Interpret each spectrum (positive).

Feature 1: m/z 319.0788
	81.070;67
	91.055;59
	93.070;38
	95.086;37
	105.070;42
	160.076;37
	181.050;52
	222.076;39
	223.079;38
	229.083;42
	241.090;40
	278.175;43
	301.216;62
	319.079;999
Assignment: Small ions: 105.070 C8H9+, 95.086 C7H11+, 93.070 C7H9+, 91.055 C7H7+, 81.070 C6H9+. Often a marker: 91.055 (benzyl or tropylium); isomers are possible. No formula scored well. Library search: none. It comes off at 10.8 min.

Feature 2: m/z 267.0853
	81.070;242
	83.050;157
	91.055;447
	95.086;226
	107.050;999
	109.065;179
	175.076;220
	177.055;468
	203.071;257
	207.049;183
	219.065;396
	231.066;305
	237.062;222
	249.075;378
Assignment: Mass differences fit H2O to 249.075. Ranked ion formulas (unconfirmed): C13H15O6+ 0.86; C12H12N4NaO2+ 0.08. Assuming C13H15O6+: fragment formulas: 249.075 C13H13O5+, 231.066 C13H11O4+, 219.065 C12H11O4+, 203.071 C12H11O3+, 177.055 C10H9O3+, 175.076 C11H11O2+, 109.065 C7H9O+, 107.050 C7H7O+, 95.086 C7H11+, 91.055 C7H7+, 83.050 C5H7O+, 81.070 C6H9+. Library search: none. It comes off at 10.9 min.

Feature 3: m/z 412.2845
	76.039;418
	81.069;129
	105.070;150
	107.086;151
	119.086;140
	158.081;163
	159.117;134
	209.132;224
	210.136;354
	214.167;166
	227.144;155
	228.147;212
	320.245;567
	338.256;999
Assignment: Composition C26H38NO3+; not identified further. This ion alone may not settle the call. Much of the strong signal is not assigned to this ion. It comes off at 11.0 min.

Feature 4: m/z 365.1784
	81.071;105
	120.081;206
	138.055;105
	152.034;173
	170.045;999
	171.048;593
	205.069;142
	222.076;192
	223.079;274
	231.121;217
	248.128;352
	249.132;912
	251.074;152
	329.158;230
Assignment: Ion formula probably C19H26NO6+. The selected precursor is its M+1 isotope peak. It comes off at 11.1 min.

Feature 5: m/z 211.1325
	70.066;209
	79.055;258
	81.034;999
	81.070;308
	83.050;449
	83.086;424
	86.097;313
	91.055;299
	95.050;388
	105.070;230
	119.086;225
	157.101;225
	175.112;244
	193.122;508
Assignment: Mass differences fit H2O to 193.122, 2 H2O to 175.112, 3 H2O to 157.101. Small ions: 119.086 C9H11+, 105.070 C8H9+, 95.050 C6H7O+, 91.055 C7H7+, 86.097 C5H12N+, 83.086 C6H11+, 83.050 C5H7O+, 81.070 C6H9+, 81.034 C5H5O+, 79.055 C6H7+. Often a marker: 91.055 (benzyl or tropylium), 86.097 (leucine or isoleucine immonium); isomers are possible. No formula scored well. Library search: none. It comes off at 11.2 min.

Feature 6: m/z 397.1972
	79.055;162 [C6H7+]
	93.070;655 [C7H9+]
	105.070;132 [C8H9+]
	107.049;166 [C7H7O+]
	119.086;168 [C9H11+]
	135.081;344 [C9H11O+]
	138.055;173 [C7H8NO2+]
	161.060;142 [C10H9O2+]
	200.091;227 [C9H14NO4+]
	202.107;149 [C9H16NO4+]
	218.118;999 [C13H16NO2+]
	236.128;156 [C13H18NO3+]
	362.160;211 [C19H24NO6+ (loss of H2O + NH3)]
	380.171;240 [C19H26NO7+ (loss of NH3)]
Assignment: Ion C19H29N2O7+, likely [M+NH4]+ of C19H25NO7; structure open. Estimated probability 0.86. It comes off at 11.3 min.

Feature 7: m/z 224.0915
	105.070;102 [C8H9+]
	113.964;93
	114.067;183
	120.045;471 [C7H6NO+]
	132.081;851 [C9H10N+ (loss of C2H4O4)]
	132.959;64
	150.092;78 [C9H12NO+ (loss of C2H2O3)]
	155.975;246
	177.956;184
	178.033;233
	178.086;999 [C10H12NO2+ (loss of CH2O2)]
	178.134;68
	200.972;187
	224.092;190 [precursor]
Assignment: Ion formula probably C11H14NO4+. This ion alone may not settle the call. Estimated probability 0.54. It comes off at 11.3 min.

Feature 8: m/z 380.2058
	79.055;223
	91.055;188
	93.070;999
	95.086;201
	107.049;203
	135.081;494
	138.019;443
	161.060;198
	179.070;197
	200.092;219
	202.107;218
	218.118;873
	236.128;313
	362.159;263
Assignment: Ranked ion formulas (unconfirmed): C20H30NO6+ 0.77. Assuming C20H30NO6+: assigned ions: 236.128 C13H18NO3+, 218.118 C13H16NO2+, 202.107 C9H16NO4+, 200.092 C9H14NO4+, 179.070 C10H11O3+, 161.060 C10H9O2+, 138.019 C6H4NO3+, 135.081 C9H11O+, 107.049 C7H7O+, 95.086 C7H11+, 93.070 C7H9+, 91.055 C7H7+, 79.055 C6H7+. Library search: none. It comes off at 11.3 min.

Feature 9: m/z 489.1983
	70.066;999 [C4H8N+]
	86.097;82 [C5H12N+]
	116.071;569 [C5H10NO2+]
	120.082;54 [C8H10N+]
	175.034;118
	199.072;107 [C8H11N2O4+]
	227.067;247 [C9H11N2O5+]
	346.141;67 [C17H20N3O5+]
	347.101;97
	359.216;128
	362.127;146 [C21H18N2O4+•]
	363.132;61
	388.140;120 [C20H22NO7+]
	420.182;41
Assignment: Ion C23H29N4O8+, likely [M+H]+ of C23H28N4O8; structure open. Estimated probability 0.81. It comes off at 11.4 min.
Ranked candidates for C23H28N4O8 [M+H]+: O=C(O)CC(NC(=O)C1CCC(=O)N1)C(=O)NC(Cc1ccccc1)C(=O)N1CCCC1C(=O)O (in silico): 13%; not listed: 87%

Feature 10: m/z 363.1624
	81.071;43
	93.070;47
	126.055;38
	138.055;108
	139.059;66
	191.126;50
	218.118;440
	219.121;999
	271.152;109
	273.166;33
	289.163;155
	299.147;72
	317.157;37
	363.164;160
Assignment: Mass differences fit C2H2O3 to 289.163. Small ions: 138.055 C7H8NO2+. No formula scored well. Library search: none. It comes off at 11.5 min.

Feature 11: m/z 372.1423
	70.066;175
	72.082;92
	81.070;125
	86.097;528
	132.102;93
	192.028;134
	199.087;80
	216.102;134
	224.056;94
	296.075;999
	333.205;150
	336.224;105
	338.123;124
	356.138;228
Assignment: Small ions: 132.102 C6H14NO2+, 86.097 C5H12N+, 81.070 C6H9+. Often a marker: 86.097 (leucine or isoleucine immonium); isomers are possible. No formula scored well. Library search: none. It comes off at 11.5 min.

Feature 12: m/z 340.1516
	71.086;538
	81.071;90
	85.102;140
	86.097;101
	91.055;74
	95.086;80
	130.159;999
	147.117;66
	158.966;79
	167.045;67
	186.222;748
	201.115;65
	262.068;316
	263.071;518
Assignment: Small ions: 167.045 C7H7N2O3+, 147.117 C11H15+, 130.159 C8H20N+, 95.086 C7H11+, 91.055 C7H7+, 86.097 C5H12N+, 85.102 C6H13+, 81.071 C6H9+, 71.086 C5H11+. No formula scored well. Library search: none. It comes off at 11.6 min.

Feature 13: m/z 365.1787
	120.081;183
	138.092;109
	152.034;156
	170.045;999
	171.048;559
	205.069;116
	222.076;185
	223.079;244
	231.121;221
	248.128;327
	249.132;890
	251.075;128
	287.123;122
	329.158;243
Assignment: Composition C19H26NO6+; not identified further. The selected precursor is its M+1 isotope peak. It comes off at 11.6 min.

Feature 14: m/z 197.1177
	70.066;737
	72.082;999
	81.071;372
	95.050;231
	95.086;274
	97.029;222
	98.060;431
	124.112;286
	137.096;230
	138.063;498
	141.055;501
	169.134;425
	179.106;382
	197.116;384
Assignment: Mass differences fit C4H8 to 141.055, C2H4O2 to 137.096. Small ions: 141.055 C7H9O3+, 137.096 C9H13O+, 124.112 C8H14N+, 97.029 C5H5O2+, 95.086 C7H11+, 95.050 C6H7O+, 81.071 C6H9+, 72.082 C4H10N+. No formula scored well. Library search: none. It comes off at 11.6 min.

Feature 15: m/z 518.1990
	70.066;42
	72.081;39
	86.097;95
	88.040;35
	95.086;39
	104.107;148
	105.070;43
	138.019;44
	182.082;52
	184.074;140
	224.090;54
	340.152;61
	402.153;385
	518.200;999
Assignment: Small ions: 105.070 C8H9+, 104.107 C5H14NO+, 95.086 C7H11+, 88.040 C3H6NO2+, 86.097 C5H12N+, 72.081 C4H10N+. Often a marker: 104.107 (choline); isomers are possible. Ranked ion formulas (unconfirmed): C19H37NO13P+ 0.17; C24H33NNaO10+ 0.09. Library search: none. It comes off at 11.6 min.

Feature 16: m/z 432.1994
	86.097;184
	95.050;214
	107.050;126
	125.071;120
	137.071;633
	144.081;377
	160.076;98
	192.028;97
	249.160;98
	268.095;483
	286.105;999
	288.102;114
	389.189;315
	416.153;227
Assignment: Small ions: 144.081 C10H10N+, 137.071 C7H9N2O+, 125.071 C6H9N2O+, 107.050 C7H7O+. No formula scored well. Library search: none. It comes off at 11.7 min.

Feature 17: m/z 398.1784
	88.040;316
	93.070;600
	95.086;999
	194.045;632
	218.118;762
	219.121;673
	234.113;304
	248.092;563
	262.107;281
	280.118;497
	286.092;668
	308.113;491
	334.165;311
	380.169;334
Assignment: Mass differences fit H2O to 380.169. Small ions: 95.086 C7H11+, 93.070 C7H9+, 88.040 C3H6NO2+. No formula scored well. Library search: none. It comes off at 11.8 min.

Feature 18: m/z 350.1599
	80.050;96 [C5H6N+]
	81.070;72 [C6H9+]
	98.060;53 [C5H8NO+]
	170.045;90 [C7H8NO4+]
	176.034;61 [C9H6NO3+]
	194.045;999 [C9H8NO4+]
	222.040;643 [C10H8NO5+]
	248.129;54 [C14H18NO3+]
	266.129;120
	300.123;553 [C17H18NO4+ (loss of CH6O2)]
	304.270;75
	332.150;117 [C18H22NO5+ (loss of H2O)]
	332.266;537
	350.155;72
Assignment: Ion formula probably C18H24NO6+. Estimated probability 0.84. It comes off at 11.9 min.

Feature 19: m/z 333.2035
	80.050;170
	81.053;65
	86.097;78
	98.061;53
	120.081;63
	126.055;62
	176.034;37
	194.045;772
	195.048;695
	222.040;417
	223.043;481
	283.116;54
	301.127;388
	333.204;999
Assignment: Small ions: 126.055 C6H8NO2+, 120.081 C8H10N+, 98.061 C5H8NO+, 86.097 C5H12N+, 80.050 C5H6N+. No formula scored well. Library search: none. It comes off at 12.0 min.

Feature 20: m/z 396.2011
	70.066;317 [C4H8N+]
	93.070;295 [C7H9+]
	95.086;999 [C7H11+]
	123.081;671 [C8H11O+]
	126.055;250 [C6H8NO2+]
	142.050;352 [C6H8NO3+]
	153.037;343
	205.086;366 [C12H13O3+]
	214.107;283 [C10H16NO4+]
	220.134;269 [C13H18NO2+]
	238.144;419 [C13H20NO3+]
	300.108;358 [C13H18NO7+ (loss of C7H12)]
	378.195;256
	396.205;322 [precursor]
Assignment: Ion C20H30NO7+, likely [M+H]+ of C20H29NO7; structure open. Estimated probability 0.70. It comes off at 12.1 min.

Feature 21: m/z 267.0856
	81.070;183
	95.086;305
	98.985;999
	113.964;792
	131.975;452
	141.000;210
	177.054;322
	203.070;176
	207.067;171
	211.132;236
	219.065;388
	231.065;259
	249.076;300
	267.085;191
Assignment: Ion formula probably C13H15O6+. The call may need more than this one scan. It comes off at 12.1 min.

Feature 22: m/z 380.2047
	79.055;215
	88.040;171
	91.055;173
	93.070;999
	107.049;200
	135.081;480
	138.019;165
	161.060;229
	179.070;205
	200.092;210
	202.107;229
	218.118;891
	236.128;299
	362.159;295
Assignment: Small ions: 135.081 C9H11O+, 107.049 C7H7O+, 93.070 C7H9+, 91.055 C7H7+, 88.040 C3H6NO2+, 79.055 C6H7+. Often a marker: 91.055 (benzyl or tropylium); isomers are possible. Ranked ion formulas (unconfirmed): C18H31NNaO6+ 0.10. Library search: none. It comes off at 12.2 min.

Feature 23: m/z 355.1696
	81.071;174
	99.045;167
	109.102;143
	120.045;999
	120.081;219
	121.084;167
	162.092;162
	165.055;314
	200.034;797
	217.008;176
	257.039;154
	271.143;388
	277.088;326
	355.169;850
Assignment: Small ions: 120.081 C8H10N+, 109.102 C8H13+, 99.045 C5H7O2+, 81.071 C6H9+. Often a marker: 120.081 (phenylalanine immonium); isomers are possible. No formula scored well. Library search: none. It comes off at 12.3 min.

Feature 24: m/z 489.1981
	70.066;999 [C4H8N+]
	86.097;104 [C5H12N+]
	116.071;443 [C5H10NO2+]
	123.042;84
	175.034;74
	199.071;79 [C8H11N2O4+]
	227.066;265 [C9H11N2O5+]
	305.092;85
	346.138;79
	347.102;290 [C17H17NO7+•]
	362.126;314 [C21H18N2O4+•]
	363.134;134 [C21H19N2O4+]
	388.141;145
	444.349;67
Assignment: Ion C23H29N4O8+, likely [M+H]+ of C23H28N4O8; structure open. Estimated probability 0.81. It comes off at 12.3 min.
Ranked candidates for C23H28N4O8 [M+H]+: O=C(O)CC(NC(=O)C1CCC(=O)N1)C(=O)NC(Cc1ccccc1)C(=O)N1CCCC1C(=O)O (in silico): 13%; not listed: 87%

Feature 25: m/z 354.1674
	95.050;59 [C6H7O+]
	107.050;81 [C7H7O+]
	120.081;610 [C8H10N+]
	139.003;95
	143.034;47 [C6H7O4+]
	157.013;65
	166.086;103 [C9H12NO2+]
	192.027;55 [C7H7NNaO4+]
	230.082;161 [C13H12NO3+]
	258.076;87
	270.110;76 [C14H17NNaO3+ (loss of C5H8O)]
	276.050;44
	276.084;761
	354.168;999 [precursor]
Assignment: Ion formula probably C19H25NNaO4+. Estimated probability 0.53. It comes off at 12.3 min.

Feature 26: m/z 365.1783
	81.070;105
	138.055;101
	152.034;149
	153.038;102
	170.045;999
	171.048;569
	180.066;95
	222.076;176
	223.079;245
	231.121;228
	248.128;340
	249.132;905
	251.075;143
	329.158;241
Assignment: Ion formula probably C19H26NO6+. The selected precursor is its M+1 isotope peak. It comes off at 12.5 min.

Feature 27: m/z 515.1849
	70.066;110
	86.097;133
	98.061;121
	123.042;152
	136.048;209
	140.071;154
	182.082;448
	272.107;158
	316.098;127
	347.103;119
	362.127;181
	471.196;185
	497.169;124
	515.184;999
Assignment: Mass differences fit CO2 to 471.196. Small ions: 140.071 C7H10NO2+, 98.061 C5H8NO+, 86.097 C5H12N+, 70.066 C4H8N+. Often a marker: 86.097 (leucine or isoleucine immonium), 70.066 (proline immonium); isomers are possible. No formula scored well. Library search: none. It comes off at 12.5 min.

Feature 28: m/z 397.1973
	79.055;131 [C6H7+]
	93.070;556 [C7H9+]
	107.050;121 [C7H7O+]
	110.097;116 [C7H12N+]
	135.081;339 [C9H11O+]
	138.055;139 [C7H8NO2+]
	161.060;138 [C10H9O2+]
	179.070;118 [C10H11O3+]
	200.092;216 [C9H14NO4+]
	202.107;143 [C9H16NO4+]
	218.118;999 [C13H16NO2+]
	236.128;137 [C13H18NO3+]
	362.160;190 [C19H24NO6+ (loss of H2O + NH3)]
	380.171;257 [C19H26NO7+ (loss of NH3)]
Assignment: Ion C19H29N2O7+, likely [M+NH4]+ of C19H25NO7; structure open. Estimated probability 0.86. It comes off at 12.5 min.

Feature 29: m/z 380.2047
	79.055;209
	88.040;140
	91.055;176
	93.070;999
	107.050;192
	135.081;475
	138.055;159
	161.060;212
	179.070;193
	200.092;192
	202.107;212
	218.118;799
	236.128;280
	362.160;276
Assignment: Small ions: 138.055 C7H8NO2+, 135.081 C9H11O+, 107.050 C7H7O+, 93.070 C7H9+, 91.055 C7H7+, 88.040 C3H6NO2+, 79.055 C6H7+. Often a marker: 91.055 (benzyl or tropylium); isomers are possible. No formula scored well. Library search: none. It comes off at 12.6 min.

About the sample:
Instrument: Q Exactive
Sample metadata: run type: medium control; medium: SY; extract: PBS
Project: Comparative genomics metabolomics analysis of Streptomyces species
